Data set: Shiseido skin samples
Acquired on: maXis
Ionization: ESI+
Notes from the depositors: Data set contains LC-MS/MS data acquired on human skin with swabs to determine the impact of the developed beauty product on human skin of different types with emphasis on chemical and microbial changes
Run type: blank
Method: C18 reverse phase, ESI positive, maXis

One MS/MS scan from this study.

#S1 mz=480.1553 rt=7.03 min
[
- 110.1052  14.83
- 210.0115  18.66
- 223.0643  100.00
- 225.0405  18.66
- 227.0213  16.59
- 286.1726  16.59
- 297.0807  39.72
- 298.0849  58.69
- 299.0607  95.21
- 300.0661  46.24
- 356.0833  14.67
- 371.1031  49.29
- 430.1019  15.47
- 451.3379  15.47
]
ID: Best ion formula, uncertain: C23H25F3N3O3S+. Another ion of the same compound would help confirm this. Estimated probability 0.65.
